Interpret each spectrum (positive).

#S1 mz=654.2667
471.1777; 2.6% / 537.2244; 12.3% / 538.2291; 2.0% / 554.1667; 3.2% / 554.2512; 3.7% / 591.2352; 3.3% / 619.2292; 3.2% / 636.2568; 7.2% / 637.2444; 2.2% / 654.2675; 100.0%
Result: Mass differences fit H2O to 636.2568, H2O + NH3 to 619.2292. Formula candidates: C33H40N3O11+ 0.32. tR 2.1 min.

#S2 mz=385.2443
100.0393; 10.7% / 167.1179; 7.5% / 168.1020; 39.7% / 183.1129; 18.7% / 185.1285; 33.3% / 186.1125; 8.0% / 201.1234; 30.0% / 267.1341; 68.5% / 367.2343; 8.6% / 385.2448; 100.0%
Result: Likely formula C18H32N4O5 ([M+H]+, ion C18H33N4O5+). Confidence 0.82. tR 2.2 min.
Annotated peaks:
- 385.2448: C18H33N4O5+ (precursor)
- 367.2343: C18H31N4O4+ (H2O lost)
- 267.1341: C13H19N2O4+
- 201.1234: C9H17N2O3+
- 186.1125: C9H16NO3+
- 185.1285: C9H17N2O2+
- 183.1129: C9H15N2O2+
- 168.1020: C9H14NO2+
- 167.1179: C9H15N2O+
- 100.0393: C4H6NO2+

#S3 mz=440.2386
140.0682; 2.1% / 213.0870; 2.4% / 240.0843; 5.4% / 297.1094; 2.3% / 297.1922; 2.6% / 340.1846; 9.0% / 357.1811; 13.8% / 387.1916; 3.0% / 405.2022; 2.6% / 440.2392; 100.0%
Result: Mass differences fit H2O + NH3 to 405.2022. tR 2.2 min.

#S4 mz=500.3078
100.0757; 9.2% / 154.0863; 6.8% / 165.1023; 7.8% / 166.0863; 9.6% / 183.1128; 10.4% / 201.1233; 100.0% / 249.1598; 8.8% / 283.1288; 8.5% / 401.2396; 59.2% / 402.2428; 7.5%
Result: Likely formula C23H41N5O7 ([M+H]+, ion C23H42N5O7+). Class: Macrolactams. Confidence 0.84. tR 2.3 min.
Annotated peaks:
- 401.2396: C18H33N4O6+ (C5H9NO lost)
- 283.1288: C13H19N2O5+
- 249.1598: C14H21N2O2+
- 201.1233: C9H17N2O3+
- 183.1128: C9H15N2O2+
- 166.0863: C9H12NO2+
- 165.1023: C9H13N2O+
- 154.0863: C8H12NO2+
- 100.0757: C5H10NO+

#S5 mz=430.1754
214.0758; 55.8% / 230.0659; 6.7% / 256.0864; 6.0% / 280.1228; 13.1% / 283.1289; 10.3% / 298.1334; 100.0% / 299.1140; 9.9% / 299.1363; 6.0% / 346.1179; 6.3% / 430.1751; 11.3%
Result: Mass differences fit C5H8O4 to 298.1334. tR 2.3 min.

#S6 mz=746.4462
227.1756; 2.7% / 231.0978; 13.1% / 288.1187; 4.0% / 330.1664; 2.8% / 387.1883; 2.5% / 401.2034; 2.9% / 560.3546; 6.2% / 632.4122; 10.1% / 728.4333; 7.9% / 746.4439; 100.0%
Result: Unknown. tR 2.3 min.

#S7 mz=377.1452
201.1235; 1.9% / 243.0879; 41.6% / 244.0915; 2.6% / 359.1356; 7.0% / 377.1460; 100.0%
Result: [M+H]+ of C17H20N4O6, probably Riboflavin, Cc1cc2nc3c(=O)[nH]c(=O)nc-3n(CC(O)C(O)C(O)CO)c2cc1C. Class: Pteridines and derivatives. Confidence 0.88. tR 2.3 min.
Annotated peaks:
- 377.1460: C17H21N4O6+ (precursor)
- 359.1356: C17H19N4O5+ (H2O lost)
- 243.0879: C12H11N4O2+
- 201.1235: C9H17N2O3+
Candidates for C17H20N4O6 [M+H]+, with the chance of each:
- Riboflavin, Cc1cc2nc3c(=O)[nH]c(=O)nc-3n(CC(O)C(O)C(O)CO)c2cc1C: 88%
- not listed: 12%

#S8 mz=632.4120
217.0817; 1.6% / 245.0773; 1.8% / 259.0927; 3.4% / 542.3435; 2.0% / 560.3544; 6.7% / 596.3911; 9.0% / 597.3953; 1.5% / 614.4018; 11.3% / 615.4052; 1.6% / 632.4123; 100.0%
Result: Mass differences fit H2O to 614.4018, 2 H2O to 596.3911. Formula candidates: C31H58N3O10+ 0.88. Top candidate: [M+H]+ of C31H57N3O10. Under C31H58N3O10+: fragment formulas: 614.4018 C31H56N3O9+, 596.3911 C31H54N3O8+, 560.3544 C27H50N3O9+, 542.3435 C27H48N3O8+, 259.0927 C10H15N2O6+, 245.0773 C9H13N2O6+, 217.0817 C8H13N2O5+. tR 2.4 min.

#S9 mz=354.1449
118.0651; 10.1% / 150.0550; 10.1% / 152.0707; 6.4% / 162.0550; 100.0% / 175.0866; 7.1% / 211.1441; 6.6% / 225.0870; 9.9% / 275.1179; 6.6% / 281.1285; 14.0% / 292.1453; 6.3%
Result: Formula candidates: C19H20N3O4+ 0.75. Top candidate: [M+H]+ of C19H19N3O4. Under C19H20N3O4+: assigned ions: 292.1453 C18H18N3O+, 281.1285 C17H17N2O2+, 275.1179 C18H15N2O+, 225.0870 C10H13N2O4+, 175.0866 C10H11N2O+, 162.0550 C9H8NO2+, 152.0707 C8H10NO2+, 150.0550 C8H8NO2+, 118.0651 C8H8N+. tR 2.4 min.

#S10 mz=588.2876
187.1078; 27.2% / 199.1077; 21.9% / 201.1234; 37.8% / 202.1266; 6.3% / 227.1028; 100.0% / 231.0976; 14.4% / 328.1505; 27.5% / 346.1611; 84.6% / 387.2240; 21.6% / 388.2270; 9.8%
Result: Tentatively CC(C)CC(N)C(=O)N1CCCC1C(=O)NC(CCC(=O)O)C(=O)NC(C(=O)NC(CCC(=O)O)C(=O)O)C(C)O or a related isomer (C25H41N5O11, [M+H]+). Class: Polypeptides. Confidence 0.50. tR 2.4 min.
Annotated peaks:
- 387.2240: C17H31N4O6+
- 346.1611: C14H24N3O7+
- 328.1505: C14H22N3O6+
- 231.0976: C9H15N2O5+
- 227.1028: C10H15N2O4+
- 201.1234: C9H17N2O3+
- 199.1077: C9H15N2O3+
- 187.1078: C8H15N2O3+

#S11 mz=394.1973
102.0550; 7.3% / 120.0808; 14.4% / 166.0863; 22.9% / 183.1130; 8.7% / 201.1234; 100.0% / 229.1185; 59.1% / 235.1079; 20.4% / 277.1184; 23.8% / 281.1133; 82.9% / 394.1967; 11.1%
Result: Likely Glu-Val-Phe, CC(C)C(NC(=O)C(N)CCC(=O)O)C(=O)NC(Cc1ccccc1)C(=O)O or a close isomer (C19H27N3O6, [M+H]+). Confidence 0.83. tR 2.4 min.
Annotated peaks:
- 394.1967: C19H28N3O6+ (precursor)
- 281.1133: C13H17N2O5+
- 277.1184: C14H17N2O4+
- 235.1079: C12H15N2O3+
- 229.1185: C10H17N2O4+
- 201.1234: C9H17N2O3+
- 183.1130: C9H15N2O2+
- 166.0863: C9H12NO2+
- 120.0808: C8H10N+
- 102.0550: C4H8NO2+

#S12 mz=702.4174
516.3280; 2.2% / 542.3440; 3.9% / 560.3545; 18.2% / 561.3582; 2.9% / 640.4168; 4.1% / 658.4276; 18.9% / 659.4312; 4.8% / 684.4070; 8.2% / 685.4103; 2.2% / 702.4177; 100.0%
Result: Mass differences fit H2O to 684.4070, CO2 to 658.4276. Formula candidates: C34H60N3O12+ 0.41. tR 2.4 min.

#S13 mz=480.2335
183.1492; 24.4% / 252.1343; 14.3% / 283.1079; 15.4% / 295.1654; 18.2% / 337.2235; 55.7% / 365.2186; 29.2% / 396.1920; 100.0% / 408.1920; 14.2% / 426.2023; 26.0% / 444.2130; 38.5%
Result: Mass differences fit 2 H2O to 444.2130, 3 H2O to 426.2023. tR 2.4 min.

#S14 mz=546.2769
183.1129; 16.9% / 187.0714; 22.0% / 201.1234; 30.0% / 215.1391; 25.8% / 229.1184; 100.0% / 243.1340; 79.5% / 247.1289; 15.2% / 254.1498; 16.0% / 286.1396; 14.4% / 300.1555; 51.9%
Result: Likely formula C23H39N5O10 ([M+H]+, ion C23H40N5O10+). Confidence 0.87. tR 2.4 min.
Annotated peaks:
- 300.1555: C13H22N3O5+
- 286.1396: C12H20N3O5+
- 254.1498: C12H20N3O3+
- 247.1289: C10H19N2O5+
- 243.1340: C11H19N2O4+
- 229.1184: C10H17N2O4+
- 215.1391: C10H19N2O3+
- 201.1234: C9H17N2O3+
- 187.0714: C7H11N2O4+
- 183.1129: C9H15N2O2+
Candidates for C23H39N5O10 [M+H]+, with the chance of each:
- O=C(O)CN(CCCN(CC(=O)O)CC(=O)N1CCOCC1)CCN(CC(=O)O)CC(=O)N1CCOCC1 (in silico): 4%
- COC(=O)CN(CCN(CCN(CC(=O)O)CC(=O)N1CCOCC1)CC(=O)O)CC(=O)N1CCOCC1 (in silico): 3%
- CC(C)CC(NC(=O)C(CC(=O)O)NC(=O)C(C)N)C(=O)NC(CCC(=O)O)C(=O)NC(C(=O)O)C(C)C (in silico): 3%
- not listed: 90%

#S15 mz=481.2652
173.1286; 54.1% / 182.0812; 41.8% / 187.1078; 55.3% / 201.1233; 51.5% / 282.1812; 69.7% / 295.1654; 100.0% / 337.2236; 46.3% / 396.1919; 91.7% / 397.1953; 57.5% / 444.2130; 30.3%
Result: Fragments with one fitting formula: 173.1286 C8H17N2O2+. tR 2.5 min.

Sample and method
Source: Streptomyces sp.
Instrument: Q Exactive
Preparation in this study: Strains grown 14 days at 28 C on solid ISP-2 in 96-deep-well plates, extracted with methanol by sonication, dried, redissolved in 50% methanol. Kinetex C18 UHPLC, Q Exactive, positive mode DDA.
Run details: medium: ISP-2 agar; time: 14 days; material: culture extract; method: C18 reversed phase, positive mode DDA, Q Exactive; extract: methanol
Study: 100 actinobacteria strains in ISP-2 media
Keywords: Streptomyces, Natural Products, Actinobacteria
